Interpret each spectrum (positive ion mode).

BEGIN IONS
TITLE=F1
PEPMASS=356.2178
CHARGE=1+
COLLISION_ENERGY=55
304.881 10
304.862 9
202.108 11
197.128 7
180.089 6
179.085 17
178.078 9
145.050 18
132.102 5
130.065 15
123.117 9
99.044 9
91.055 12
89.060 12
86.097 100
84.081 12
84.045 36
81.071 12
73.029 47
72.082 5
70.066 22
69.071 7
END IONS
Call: Candidate ion formulas, none certain: C17H30N3O5+ (77% of fragment height). The first would be C17H29N3O5 as [M+H]+. If C17H30N3O5+: assigned ions: 202.108 C9H16NO4+, 197.128 C10H17N2O2+, 179.085 C14H11+, 145.050 C6H9O4+, 132.102 C6H14NO2+, 130.065 C9H8N+, 123.117 C9H15+, 99.044 C5H7O2+, 91.055 C7H7+, 86.097 C5H12N+, 84.081 C5H10N+, 84.045 C4H6NO+, 81.071 C6H9+, 73.029 C3H5O2+, 72.082 C4H10N+, 70.066 C4H8N+, 69.071 C5H9+. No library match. Eluted at 317 s.

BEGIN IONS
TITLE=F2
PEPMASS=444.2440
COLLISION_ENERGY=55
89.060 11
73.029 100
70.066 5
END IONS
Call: Ion C18H38NO11+, likely [M+NH4]+ of C18H34O11; structure open. Eluted at 319 s.
Chance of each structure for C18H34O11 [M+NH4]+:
- O=C(O)CCOCCOCCOCCOCCOCCOCCOCCC(=O)O 0.15
- O=COCCOCCOCCOCCOCCOCCOCCOCCOC=O (in silico) 0.14
- other 0.71
Fragment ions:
- 73.029: C3H5O2+
- 89.060: C4H9O2+

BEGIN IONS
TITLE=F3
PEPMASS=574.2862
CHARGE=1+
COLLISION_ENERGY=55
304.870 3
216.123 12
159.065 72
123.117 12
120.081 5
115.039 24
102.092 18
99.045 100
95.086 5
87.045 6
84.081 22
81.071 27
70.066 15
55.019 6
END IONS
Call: Ion formula probably C27H44NO12+. Eluted at 317 s.
Fragment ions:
- 55.019: C3H3O+
- 81.071: C6H9+
- 87.045: C4H7O2+
- 95.086: C7H11+
- 99.045: C5H7O2+
- 115.039: C5H7O3+
- 123.117: C9H15+
- 159.065: C7H11O4+
- 216.123: C10H18NO4+

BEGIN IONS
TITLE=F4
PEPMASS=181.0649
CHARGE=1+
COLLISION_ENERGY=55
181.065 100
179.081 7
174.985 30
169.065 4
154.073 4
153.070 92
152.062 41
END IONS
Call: Ion C13H9O+, likely [M+H]+ of C13H8O; structure open. Eluted at 318 s.
Chance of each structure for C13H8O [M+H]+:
- Fluorenone, O=C1c2ccccc2-c2ccccc21 0.43
- Phenalen-1-one, O=C1C=Cc2cccc3cccc1c23 0.06
- other 0.51
Fragment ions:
- 152.062: C12H8+•
- 153.070: C12H9+
- 181.065: precursor

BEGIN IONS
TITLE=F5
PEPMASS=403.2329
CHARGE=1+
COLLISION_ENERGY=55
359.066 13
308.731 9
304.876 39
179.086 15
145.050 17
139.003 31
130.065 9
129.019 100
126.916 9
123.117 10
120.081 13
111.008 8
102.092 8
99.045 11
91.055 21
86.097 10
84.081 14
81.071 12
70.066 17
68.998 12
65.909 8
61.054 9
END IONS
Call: Small ions: 130.065 C9H8N+, 123.117 C9H15+, 120.081 C8H10N+, 111.008 C5H3O3+, 102.092 C5H12NO+, 99.045 C5H7O2+, 91.055 C7H7+, 86.097 C5H12N+, 84.081 C5H10N+, 81.071 C6H9+, 70.066 C4H8N+. No formula scored well. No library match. Eluted at 320 s.

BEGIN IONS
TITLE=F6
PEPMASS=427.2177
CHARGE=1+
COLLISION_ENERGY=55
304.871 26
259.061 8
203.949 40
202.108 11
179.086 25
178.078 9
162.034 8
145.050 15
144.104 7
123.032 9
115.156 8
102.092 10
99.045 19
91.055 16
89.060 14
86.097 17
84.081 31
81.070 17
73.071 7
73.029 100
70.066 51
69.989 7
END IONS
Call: Small ions: 145.050 C6H9O4+, 102.092 C5H12NO+, 99.045 C5H7O2+, 91.055 C7H7+, 89.060 C4H9O2+, 86.097 C5H12N+, 84.081 C5H10N+, 81.070 C6H9+, 73.029 C3H5O2+, 70.066 C4H8N+. No formula scored well. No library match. Eluted at 320 s.

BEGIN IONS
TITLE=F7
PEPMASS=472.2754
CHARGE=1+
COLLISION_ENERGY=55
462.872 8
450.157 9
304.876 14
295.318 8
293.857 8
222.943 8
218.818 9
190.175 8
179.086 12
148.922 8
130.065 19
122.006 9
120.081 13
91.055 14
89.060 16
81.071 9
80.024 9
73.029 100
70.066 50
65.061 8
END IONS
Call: Ion formula probably C20H42NO11+. Eluted at 321 s.
Fragment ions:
- 70.066: C4H8N+
- 73.029: C3H5O2+
- 81.071: C6H9+
- 89.060: C4H9O2+
- 91.055: C7H7+
- 120.081: C8H10N+
- 130.065: C9H8N+
- 179.086: C14H11+

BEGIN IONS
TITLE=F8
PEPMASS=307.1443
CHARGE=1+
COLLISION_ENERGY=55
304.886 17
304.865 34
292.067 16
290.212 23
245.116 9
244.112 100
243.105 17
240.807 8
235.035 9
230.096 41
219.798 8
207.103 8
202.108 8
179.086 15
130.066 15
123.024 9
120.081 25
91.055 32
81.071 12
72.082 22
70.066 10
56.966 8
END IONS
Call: Ion formula probably C19H19N2O2+. Eluted at 322 s.
Fragment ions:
- 70.066: C4H8N+
- 72.082: C4H10N+
- 81.071: C6H9+
- 91.055: C7H7+
- 120.081: C8H10N+
- 130.066: C9H8N+
- 179.086: C14H11+
- 243.105: C18H13N+•
- 244.112: C18H14N+

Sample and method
Organism or sample type: Bacteroides fragilis
Mass spectrometer: Thermo Q-Exactive HF
Preparation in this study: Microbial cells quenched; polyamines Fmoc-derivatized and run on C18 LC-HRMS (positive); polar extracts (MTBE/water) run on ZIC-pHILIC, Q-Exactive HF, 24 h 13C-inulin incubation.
Sample metadata: material: microbial cells; strain: ATCC 25285; treatment: 13C-labelled inulin tracer; time: 24 h; method: Fmoc-derivatization-LC-HRMS
Study: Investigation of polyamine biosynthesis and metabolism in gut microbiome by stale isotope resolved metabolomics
